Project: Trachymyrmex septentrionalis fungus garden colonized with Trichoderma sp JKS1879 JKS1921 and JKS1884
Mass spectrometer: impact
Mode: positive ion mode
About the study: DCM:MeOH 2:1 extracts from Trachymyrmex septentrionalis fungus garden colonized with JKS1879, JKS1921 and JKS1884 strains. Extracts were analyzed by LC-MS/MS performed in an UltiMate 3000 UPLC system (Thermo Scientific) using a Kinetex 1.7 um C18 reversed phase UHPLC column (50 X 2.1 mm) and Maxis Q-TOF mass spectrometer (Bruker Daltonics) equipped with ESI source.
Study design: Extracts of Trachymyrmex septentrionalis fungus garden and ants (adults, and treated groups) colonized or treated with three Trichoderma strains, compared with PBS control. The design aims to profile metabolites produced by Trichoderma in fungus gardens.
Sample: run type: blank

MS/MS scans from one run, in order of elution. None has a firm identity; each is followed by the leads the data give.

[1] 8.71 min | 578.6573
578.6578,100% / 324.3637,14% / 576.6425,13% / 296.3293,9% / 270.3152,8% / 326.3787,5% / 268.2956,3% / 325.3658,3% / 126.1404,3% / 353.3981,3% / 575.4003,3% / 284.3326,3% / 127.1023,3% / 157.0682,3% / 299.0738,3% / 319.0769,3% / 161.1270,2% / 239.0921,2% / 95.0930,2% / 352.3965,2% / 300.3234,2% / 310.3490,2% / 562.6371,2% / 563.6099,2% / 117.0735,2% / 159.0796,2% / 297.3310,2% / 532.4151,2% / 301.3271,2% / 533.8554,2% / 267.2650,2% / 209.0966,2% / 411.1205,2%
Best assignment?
Ion formula probably C40H84N+.

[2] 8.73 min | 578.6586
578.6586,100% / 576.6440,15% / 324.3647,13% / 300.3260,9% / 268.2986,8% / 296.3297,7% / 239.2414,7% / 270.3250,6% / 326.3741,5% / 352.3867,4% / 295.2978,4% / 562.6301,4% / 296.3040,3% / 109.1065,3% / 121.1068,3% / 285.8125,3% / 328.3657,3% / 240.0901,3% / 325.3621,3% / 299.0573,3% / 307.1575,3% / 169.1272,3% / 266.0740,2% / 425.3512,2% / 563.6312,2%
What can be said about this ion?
Ion formula probably C40H84N+.

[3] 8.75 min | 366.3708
284.2945,100% = C18H38NO+ loss of C6H10 / 285.2968,18% / 366.3690,17%
Best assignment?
[M+H]+ of C24H47NO; a weak lead is N-cyclohexyloctadecanamide, CCCCCCCCCCCCCCCCCC(=O)NC1CCCCC1 or something close to it.
Chance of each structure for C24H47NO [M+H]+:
66% N-cyclohexyloctadecanamide, CCCCCCCCCCCCCCCCCC(=O)NC1CCCCC1
34% something else

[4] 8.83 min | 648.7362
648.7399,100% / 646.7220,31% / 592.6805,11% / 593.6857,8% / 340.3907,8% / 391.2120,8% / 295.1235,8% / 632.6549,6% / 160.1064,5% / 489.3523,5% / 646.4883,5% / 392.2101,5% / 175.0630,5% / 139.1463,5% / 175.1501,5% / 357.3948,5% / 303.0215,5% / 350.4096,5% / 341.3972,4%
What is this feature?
Ion formula probably C45H94N+.

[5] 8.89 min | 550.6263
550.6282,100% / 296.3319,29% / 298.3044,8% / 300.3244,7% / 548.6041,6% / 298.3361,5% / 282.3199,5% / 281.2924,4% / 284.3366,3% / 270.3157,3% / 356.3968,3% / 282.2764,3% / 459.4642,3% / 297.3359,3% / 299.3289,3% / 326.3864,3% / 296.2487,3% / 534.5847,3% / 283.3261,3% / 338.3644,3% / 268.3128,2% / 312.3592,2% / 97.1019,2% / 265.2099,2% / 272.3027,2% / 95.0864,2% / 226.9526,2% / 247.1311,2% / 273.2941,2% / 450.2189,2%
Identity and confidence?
Ion formula probably C38H80N+.

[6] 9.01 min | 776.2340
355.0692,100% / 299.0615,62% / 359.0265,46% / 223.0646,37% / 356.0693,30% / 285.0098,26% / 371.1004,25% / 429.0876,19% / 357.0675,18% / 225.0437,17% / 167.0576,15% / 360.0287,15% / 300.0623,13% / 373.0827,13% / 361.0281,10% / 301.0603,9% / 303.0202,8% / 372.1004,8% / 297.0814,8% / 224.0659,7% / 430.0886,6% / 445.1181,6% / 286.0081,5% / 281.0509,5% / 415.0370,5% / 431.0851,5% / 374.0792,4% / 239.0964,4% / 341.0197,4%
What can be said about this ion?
Likely siloxane background ion.

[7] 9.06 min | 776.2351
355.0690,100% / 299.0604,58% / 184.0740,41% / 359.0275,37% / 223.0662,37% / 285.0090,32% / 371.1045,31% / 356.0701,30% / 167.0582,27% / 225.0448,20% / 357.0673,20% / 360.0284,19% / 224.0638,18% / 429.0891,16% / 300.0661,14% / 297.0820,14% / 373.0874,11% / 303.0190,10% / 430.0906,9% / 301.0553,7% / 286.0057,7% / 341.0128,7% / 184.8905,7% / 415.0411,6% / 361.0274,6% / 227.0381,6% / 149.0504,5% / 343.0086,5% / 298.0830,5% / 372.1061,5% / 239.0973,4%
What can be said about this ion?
Likely siloxane background ion.

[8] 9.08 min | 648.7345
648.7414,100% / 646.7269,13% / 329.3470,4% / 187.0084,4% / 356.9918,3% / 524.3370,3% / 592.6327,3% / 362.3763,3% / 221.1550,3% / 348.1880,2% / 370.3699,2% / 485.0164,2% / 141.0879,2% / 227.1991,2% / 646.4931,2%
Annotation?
Ion formula probably C45H94N+. A better scan would help confirm this.

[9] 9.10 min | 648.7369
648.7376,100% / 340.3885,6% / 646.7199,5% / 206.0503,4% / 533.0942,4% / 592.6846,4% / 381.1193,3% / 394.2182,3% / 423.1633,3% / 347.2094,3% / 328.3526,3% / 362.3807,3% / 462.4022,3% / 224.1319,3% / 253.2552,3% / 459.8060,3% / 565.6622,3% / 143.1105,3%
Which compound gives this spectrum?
Ion formula probably C45H94N+.

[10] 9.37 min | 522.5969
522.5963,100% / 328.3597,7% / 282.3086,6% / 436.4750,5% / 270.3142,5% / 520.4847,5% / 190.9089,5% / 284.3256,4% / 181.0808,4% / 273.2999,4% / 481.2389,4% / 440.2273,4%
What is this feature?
Ion formula probably C36H76N+.

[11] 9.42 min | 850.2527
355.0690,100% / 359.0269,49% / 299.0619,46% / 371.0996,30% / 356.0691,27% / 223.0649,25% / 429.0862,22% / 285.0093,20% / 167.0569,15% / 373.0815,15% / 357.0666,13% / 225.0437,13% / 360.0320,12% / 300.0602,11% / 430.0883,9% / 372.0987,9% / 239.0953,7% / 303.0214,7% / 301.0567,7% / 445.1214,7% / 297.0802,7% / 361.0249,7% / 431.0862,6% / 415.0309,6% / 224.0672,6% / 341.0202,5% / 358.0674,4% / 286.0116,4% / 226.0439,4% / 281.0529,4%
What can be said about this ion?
Likely siloxane background ion.

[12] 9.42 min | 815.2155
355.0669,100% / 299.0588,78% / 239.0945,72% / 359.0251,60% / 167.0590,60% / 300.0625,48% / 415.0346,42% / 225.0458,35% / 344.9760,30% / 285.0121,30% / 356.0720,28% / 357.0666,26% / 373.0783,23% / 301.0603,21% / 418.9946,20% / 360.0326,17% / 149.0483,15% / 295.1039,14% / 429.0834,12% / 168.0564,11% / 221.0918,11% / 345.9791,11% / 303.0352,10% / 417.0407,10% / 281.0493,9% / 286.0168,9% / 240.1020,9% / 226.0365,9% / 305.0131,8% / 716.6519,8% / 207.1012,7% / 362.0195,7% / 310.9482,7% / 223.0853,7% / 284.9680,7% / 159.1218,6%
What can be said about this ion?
Likely siloxane background ion.

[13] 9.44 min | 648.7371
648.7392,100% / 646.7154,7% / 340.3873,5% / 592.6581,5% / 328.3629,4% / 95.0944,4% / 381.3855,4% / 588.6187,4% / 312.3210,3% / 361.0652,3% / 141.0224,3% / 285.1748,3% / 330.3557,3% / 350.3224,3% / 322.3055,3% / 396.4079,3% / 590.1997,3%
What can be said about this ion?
Ion formula probably C45H94N+. A better scan would help confirm this.

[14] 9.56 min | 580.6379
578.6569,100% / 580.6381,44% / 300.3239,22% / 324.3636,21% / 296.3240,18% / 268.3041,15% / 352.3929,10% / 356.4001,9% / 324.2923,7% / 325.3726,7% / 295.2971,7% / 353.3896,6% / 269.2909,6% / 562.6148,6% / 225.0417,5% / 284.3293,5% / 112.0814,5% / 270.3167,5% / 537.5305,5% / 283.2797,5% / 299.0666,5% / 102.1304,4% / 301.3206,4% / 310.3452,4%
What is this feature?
Ion formula probably C39H82NO+. A better scan would help confirm this.

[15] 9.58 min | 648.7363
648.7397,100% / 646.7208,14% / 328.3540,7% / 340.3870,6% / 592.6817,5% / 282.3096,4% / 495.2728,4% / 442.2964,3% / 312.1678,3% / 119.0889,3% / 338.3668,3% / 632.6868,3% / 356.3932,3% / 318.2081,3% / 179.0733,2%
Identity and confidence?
Ion formula probably C45H94N+.

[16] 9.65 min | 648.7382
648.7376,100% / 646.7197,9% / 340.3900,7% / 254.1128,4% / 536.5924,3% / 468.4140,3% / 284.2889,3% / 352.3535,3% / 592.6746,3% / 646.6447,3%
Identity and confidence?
Ion formula probably C45H94N+. A better scan would help confirm this.
